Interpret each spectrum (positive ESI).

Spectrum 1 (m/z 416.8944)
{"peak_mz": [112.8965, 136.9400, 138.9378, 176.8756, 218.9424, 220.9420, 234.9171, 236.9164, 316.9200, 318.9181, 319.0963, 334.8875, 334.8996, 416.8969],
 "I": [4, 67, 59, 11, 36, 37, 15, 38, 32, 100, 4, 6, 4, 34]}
Likely inorganic or metal-containing ion. Confidence 0.80. It comes off at 26 s.

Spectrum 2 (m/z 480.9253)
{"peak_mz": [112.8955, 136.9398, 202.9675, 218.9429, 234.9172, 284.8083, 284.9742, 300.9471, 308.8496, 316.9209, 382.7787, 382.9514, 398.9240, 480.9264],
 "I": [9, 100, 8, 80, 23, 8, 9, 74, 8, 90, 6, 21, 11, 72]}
Likely inorganic or metal-containing ion. Confidence 0.80. It comes off at 26 s.

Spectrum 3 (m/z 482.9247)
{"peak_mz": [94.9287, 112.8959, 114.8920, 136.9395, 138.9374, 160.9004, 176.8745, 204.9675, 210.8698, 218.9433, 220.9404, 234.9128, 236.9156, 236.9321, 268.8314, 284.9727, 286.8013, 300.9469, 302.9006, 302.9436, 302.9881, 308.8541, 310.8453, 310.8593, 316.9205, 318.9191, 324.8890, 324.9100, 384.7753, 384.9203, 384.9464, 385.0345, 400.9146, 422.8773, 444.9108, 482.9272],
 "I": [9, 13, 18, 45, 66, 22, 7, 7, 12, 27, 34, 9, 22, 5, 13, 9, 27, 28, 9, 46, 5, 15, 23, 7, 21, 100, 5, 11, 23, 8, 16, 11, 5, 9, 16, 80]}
Likely inorganic or metal-containing ion. Confidence 0.80. It comes off at 26 s.

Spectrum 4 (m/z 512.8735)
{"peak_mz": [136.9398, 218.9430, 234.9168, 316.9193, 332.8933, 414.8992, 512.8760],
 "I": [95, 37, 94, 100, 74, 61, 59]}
Likely inorganic or metal-containing ion. Confidence 0.80. It comes off at 26 s.

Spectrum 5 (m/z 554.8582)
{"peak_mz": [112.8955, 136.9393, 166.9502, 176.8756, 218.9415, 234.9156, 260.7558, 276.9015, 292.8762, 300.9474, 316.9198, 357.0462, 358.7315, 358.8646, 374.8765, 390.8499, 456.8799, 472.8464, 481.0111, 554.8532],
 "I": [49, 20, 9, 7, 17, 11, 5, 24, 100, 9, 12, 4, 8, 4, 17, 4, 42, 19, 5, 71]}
Likely inorganic or metal-containing ion. Confidence 0.80. It comes off at 26 s.

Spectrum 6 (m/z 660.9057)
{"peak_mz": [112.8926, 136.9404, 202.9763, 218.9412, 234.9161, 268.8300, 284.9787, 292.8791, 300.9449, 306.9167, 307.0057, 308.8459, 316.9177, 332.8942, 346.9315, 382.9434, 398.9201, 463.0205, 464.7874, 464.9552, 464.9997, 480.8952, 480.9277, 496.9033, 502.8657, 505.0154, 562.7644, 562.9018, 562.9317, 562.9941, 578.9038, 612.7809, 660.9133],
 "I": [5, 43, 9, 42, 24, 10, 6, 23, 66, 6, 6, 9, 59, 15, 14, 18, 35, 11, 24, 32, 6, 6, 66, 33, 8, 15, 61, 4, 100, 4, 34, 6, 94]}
Likely inorganic or metal-containing ion. Confidence 0.80. It comes off at 27 s.

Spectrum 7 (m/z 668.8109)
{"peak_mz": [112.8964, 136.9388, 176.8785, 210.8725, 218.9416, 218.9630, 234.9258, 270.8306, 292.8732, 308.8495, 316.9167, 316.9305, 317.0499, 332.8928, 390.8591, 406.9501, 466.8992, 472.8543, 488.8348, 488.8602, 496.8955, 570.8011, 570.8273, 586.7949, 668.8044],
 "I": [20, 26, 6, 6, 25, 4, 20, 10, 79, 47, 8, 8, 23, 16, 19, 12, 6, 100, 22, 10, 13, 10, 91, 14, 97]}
Likely inorganic or metal-containing ion. Confidence 0.80. It comes off at 27 s.

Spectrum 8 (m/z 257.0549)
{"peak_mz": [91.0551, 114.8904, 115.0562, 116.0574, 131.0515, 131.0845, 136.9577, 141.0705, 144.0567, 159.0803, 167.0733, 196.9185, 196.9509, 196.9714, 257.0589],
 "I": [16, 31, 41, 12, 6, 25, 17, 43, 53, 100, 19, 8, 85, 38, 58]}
Low-mass fragments fit 91.0551 C7H7+. Commonly read as 91.0551 (benzyl or tropylium), though other structures fit. Formula: undetermined. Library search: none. It comes off at 28 s.

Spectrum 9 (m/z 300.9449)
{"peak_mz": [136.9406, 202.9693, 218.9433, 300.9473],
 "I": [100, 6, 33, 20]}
Likely inorganic or metal-containing ion. Confidence 0.80. It comes off at 28 s.

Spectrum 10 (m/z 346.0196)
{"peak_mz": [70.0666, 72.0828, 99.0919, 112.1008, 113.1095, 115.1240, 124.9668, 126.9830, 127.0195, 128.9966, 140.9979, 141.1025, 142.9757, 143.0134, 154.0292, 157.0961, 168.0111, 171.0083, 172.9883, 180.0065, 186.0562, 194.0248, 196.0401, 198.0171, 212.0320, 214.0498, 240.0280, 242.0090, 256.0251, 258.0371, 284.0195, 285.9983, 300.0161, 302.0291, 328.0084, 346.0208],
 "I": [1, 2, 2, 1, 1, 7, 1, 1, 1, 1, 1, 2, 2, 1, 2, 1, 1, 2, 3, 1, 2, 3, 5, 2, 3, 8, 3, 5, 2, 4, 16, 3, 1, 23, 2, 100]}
Likely metal adduct ion. Confidence 0.65. It comes off at 28 s.

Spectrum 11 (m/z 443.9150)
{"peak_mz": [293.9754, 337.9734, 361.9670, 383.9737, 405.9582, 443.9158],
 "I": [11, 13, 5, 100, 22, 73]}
Likely inorganic or metal-containing ion. Confidence 0.80. It comes off at 29 s.

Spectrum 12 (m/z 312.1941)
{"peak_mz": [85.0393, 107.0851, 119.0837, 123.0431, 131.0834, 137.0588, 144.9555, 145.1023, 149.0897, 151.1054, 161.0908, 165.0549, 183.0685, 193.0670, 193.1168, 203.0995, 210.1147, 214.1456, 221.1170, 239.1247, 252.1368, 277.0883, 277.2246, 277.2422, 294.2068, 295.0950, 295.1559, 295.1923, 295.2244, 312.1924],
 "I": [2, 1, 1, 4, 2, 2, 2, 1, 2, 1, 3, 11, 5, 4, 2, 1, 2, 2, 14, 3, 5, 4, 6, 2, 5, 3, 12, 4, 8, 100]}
Low-mass fragments fit 145.1023 C11H13+, 85.0393 C3H5N2O+. Formula: undetermined. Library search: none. It comes off at 30 s.

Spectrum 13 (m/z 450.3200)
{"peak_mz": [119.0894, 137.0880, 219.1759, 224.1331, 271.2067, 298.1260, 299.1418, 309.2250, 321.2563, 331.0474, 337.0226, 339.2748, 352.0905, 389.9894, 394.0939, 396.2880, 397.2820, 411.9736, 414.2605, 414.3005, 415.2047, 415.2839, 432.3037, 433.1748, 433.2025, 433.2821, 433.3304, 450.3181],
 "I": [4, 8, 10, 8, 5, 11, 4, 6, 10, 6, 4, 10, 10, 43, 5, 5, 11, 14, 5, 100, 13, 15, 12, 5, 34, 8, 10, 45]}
Losses from the precursor: H2O + NH3 to 415.2839, 2 H2O to 414.3005. Fragment formulas: 415.2839 C26H39O4+, 414.3005 C26H40NO3+, 219.1759 C15H23O+. Tentatively glycodeoxycholic acid, CC(CCC(=O)NCC(=O)O)C1CCC2C3CCC4CC(O)CCC4(C)C3CC(O)C12C (C26H43NO5, [M+H]+). Class: Steroids and steroid derivatives. Confidence 0.58. It comes off at 31 s.
Ranked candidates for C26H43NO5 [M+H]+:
  glycodeoxycholic acid, CC(CCC(=O)NCC(=O)O)C1CCC2C3CCC4CC(O)CCC4(C)C3CC(O)C12C (0.58)
  something else (0.42)

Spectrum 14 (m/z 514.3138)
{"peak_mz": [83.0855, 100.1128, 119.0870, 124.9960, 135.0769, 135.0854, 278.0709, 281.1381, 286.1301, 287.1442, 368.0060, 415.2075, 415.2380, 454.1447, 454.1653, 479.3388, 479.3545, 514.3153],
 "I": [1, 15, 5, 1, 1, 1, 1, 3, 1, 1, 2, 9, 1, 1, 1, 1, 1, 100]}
Low-mass fragments fit 100.1128 C6H14N+, 83.0855 C6H11+. Formula: undetermined. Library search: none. It comes off at 34 s.

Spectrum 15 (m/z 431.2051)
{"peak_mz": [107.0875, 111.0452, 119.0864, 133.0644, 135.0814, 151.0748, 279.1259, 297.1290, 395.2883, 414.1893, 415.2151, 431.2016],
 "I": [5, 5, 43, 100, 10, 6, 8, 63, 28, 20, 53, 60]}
Low-mass fragments fit 135.0814 C9H11O+, 119.0864 C9H11+, 111.0452 C6H7O2+. Formula: undetermined. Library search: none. It comes off at 38 s.

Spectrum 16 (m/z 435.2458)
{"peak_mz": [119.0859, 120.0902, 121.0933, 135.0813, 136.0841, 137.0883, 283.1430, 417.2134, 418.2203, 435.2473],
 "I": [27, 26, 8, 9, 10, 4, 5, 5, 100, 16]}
Losses from the precursor: NH3 to 418.2203. Low-mass fragments fit 135.0813 C9H11O+, 119.0859 C9H11+. Formula candidates: C21H36N2NaO6+ (score 0.23, explains 80%). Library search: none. It comes off at 38 s.

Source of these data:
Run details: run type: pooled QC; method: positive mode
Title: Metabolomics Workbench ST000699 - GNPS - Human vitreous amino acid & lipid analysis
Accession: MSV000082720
